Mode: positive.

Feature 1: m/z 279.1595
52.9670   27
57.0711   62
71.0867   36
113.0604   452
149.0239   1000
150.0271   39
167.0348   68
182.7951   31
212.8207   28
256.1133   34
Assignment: Low-mass fragments fit 113.0604 C6H9O2+. No confident formula. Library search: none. Eluted at 1955 s.

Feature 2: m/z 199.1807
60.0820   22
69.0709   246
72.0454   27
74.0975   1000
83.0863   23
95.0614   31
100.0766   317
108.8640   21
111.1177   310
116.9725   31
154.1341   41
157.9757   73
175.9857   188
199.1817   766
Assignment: Low-mass fragments fit 111.1177 C8H15+, 100.0766 C5H10NO+, 74.0975 C4H12N+, 69.0709 C5H9+. No confident formula. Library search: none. Eluted at 1946 s.

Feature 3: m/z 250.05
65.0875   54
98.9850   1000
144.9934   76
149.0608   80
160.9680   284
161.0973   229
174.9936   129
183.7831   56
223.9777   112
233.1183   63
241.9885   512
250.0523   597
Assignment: Likely inorganic or metal-containing ion. Eluted at 1947 s.

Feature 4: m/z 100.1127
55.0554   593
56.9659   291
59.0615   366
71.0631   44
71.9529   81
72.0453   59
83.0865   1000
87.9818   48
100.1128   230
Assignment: Low-mass fragments fit 83.0865 C6H11+. No confident formula. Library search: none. Eluted at 1915 s.

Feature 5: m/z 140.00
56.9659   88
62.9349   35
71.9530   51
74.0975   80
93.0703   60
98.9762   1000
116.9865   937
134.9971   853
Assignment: Likely inorganic or metal-containing ion. Eluted at 1956 s.

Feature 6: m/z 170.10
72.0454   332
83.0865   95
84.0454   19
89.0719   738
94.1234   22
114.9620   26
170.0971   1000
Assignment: Low-mass fragments fit 83.0865 C6H11+. No confident formula. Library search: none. Eluted at 1898 s.

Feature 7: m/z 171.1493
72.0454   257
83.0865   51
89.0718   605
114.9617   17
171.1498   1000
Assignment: Low-mass fragments fit 89.0718 C3H9N2O+, 83.0865 C6H11+, 72.0454 C3H6NO+. No confident formula. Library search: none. Eluted at 1957 s.

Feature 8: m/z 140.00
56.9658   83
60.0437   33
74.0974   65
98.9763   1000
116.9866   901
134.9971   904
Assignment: Likely inorganic or metal-containing ion. Eluted at 1922 s.

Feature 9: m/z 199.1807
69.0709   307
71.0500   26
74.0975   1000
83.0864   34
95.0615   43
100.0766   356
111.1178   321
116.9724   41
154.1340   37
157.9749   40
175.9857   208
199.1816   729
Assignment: Low-mass fragments fit 111.1178 C8H15+, 100.0766 C5H10NO+, 74.0975 C4H12N+, 69.0709 C5H9+. No confident formula. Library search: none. Eluted at 1914 s.

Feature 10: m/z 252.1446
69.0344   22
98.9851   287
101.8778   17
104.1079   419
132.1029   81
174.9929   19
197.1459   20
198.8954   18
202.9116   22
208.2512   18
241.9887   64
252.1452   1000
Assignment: Low-mass fragments fit 132.1029 C6H14NO2+, 104.1079 C5H14NO+. No confident formula. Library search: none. Eluted at 1915 s.

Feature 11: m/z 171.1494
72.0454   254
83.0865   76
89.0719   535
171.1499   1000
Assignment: Low-mass fragments fit 89.0719 C3H9N2O+, 83.0865 C6H11+, 72.0454 C3H6NO+. No confident formula. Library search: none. Eluted at 1904 s.

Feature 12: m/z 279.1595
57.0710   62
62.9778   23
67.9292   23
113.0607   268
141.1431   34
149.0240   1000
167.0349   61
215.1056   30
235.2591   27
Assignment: Low-mass fragments fit 113.0607 C6H9O2+. No confident formula. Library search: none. Eluted at 1934 s.

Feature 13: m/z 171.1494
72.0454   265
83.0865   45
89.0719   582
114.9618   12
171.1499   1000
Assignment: Low-mass fragments fit 89.0719 C3H9N2O+, 83.0865 C6H11+, 72.0454 C3H6NO+. No confident formula. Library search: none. Eluted at 1936 s.

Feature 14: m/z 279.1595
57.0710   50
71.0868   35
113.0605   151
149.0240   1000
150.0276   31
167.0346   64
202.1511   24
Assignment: Low-mass fragments fit 113.0605 C6H9O2+. No confident formula. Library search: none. Eluted at 1913 s.

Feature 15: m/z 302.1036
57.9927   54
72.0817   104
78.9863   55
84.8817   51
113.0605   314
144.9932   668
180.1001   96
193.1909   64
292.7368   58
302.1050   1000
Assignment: Low-mass fragments fit 113.0605 C6H9O2+, 72.0817 C4H10N+. No confident formula. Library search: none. Eluted at 1936 s.

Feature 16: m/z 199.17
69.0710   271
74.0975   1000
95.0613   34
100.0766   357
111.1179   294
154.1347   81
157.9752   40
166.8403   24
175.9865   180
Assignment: Low-mass fragments fit 154.1347 C8H16N3+, 111.1179 C8H15+. No confident formula. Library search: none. Eluted at 1935 s.

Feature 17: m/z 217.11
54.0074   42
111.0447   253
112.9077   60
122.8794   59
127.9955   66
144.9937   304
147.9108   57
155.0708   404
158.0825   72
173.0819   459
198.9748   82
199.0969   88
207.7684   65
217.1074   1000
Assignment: No confident formula. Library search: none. Eluted at 1914 s.

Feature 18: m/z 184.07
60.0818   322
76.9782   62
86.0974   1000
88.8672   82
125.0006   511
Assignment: Low-mass fragments fit 60.0818 C3H10N+. No confident formula. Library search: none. Eluted at 1918 s.

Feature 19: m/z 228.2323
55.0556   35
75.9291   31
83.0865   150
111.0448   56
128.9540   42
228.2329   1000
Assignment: Low-mass fragments fit 83.0865 C6H11+. No confident formula. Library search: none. Eluted at 1953 s.

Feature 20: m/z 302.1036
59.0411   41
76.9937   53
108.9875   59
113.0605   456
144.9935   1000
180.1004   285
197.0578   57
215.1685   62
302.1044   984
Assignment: Low-mass fragments fit 113.0605 C6H9O2+. No confident formula. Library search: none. Eluted at 1958 s.

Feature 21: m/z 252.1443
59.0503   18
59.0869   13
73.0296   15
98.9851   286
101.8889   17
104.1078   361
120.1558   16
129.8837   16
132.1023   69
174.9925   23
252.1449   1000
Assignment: Low-mass fragments fit 132.1023 C6H14NO2+, 104.1078 C5H14NO+. No confident formula. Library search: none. Eluted at 1958 s.

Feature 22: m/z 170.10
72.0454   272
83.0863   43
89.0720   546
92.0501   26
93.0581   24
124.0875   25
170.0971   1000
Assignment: Low-mass fragments fit 83.0863 C6H11+. No confident formula. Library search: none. Eluted at 1932 s.

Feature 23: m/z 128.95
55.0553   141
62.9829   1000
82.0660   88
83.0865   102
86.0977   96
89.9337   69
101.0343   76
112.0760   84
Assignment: No confident formula. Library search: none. Eluted at 1954 s.

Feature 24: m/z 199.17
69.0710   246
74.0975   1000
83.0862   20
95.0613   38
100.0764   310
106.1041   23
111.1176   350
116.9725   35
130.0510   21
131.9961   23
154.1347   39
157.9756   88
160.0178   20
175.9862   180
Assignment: Low-mass fragments fit 111.1176 C8H15+. No confident formula. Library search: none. Eluted at 1912 s.

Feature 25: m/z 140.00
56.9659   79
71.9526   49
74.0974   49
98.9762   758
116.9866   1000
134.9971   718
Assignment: Likely inorganic or metal-containing ion. Eluted at 1899 s.

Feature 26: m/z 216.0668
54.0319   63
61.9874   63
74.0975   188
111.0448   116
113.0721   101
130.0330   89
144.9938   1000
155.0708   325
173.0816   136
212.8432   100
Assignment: Low-mass fragments fit 113.0721 C5H9N2O+. No confident formula. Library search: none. Eluted at 1929 s.

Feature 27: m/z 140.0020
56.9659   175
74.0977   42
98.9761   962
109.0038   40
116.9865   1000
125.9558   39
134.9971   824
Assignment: Likely inorganic or metal-containing ion. Eluted at 1933 s.

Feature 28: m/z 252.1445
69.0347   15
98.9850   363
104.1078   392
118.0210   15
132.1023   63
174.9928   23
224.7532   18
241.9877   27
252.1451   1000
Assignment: Low-mass fragments fit 132.1023 C6H14NO2+, 104.1078 C5H14NO+. No confident formula. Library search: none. Eluted at 1937 s.

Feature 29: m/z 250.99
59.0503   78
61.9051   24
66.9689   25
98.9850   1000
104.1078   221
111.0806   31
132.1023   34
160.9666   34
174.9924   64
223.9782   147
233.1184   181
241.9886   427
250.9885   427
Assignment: Likely inorganic or metal-containing ion. Eluted at 1941 s.

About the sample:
Sample origin: Nocardioides_sp
MS platform: Q Exactive
Preparation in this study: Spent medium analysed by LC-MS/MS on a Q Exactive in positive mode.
Strain: URHA0020
Material: spent medium
Method: Q Exactive, positive mode, LC-MS/MS
Treatment: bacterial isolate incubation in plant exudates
Dataset: Avena isolates exudates uptake
Tags: Avena, isolates, exudates, uptake
Repository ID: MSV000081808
